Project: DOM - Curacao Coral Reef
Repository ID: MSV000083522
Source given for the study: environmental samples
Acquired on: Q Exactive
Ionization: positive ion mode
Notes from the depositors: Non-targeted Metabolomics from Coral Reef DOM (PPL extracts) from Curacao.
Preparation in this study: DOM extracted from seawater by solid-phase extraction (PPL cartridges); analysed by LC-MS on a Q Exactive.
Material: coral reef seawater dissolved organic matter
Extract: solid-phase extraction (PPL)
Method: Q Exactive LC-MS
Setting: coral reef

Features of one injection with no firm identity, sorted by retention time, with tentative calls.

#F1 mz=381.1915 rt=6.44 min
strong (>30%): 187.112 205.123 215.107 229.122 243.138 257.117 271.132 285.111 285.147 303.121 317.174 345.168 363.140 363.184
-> Ion C20H29O7+, likely [M+H]+ of C20H28O7; structure open. Estimated probability 0.83.
Peak assignments: 187.112 C13H15O+ | 205.123 C13H17O2+ | 215.107 C14H15O2+ | 229.122 C15H17O2+ | 243.138 C16H19O2+

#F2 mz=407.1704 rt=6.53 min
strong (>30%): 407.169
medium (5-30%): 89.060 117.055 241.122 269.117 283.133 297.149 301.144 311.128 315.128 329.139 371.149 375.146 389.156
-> Ion C21H27O8+, likely [M+H]+ of C21H26O8; structure open. Estimated probability 0.83.
Peak assignments: 89.060 C4H9O2+ | 117.055 C5H9O3+ | 241.122 C16H17O2+ | 269.117 C17H17O3+ | 283.133 C18H19O3+ | 297.149 C19H21O3+ | 301.144 C18H21O4+ | 311.128 C19H19O4+ (loss of C2H8O4) | 329.139 C19H21O5+ (loss of C2H6O3) | 371.149 C21H23O6+ (loss of 2 H2O) | 407.169 C21H27O8+ (precursor)

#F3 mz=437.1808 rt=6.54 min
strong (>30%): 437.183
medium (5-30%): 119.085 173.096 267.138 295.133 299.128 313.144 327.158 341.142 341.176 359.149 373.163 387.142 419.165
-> Best ion formula, uncertain: C22H29O9+. Estimated probability 0.89.
Possible structures for C22H28O9 [M+H]+ (probability): 29% holocanthone, CC(=O)OC1C(=O)OC2CC3C(C)=CC(=O)C(O)C3(C)C3C4(O)OCC23C1C(C)C4O | 71% something else
Peak assignments: 119.085 C9H11+ | 173.096 C12H13O+ | 267.138 C18H19O2+ | 295.133 C19H19O3+ | 299.128 C18H19O4+ | 313.144 C19H21O4+ | 341.176 C21H25O4+ (loss of CH4O5) | 359.149 C20H23O6+ (loss of C2H6O3) | 373.163 C21H25O6+ (loss of CH2O2 + H2O) | 437.183 C22H29O9+ (precursor)
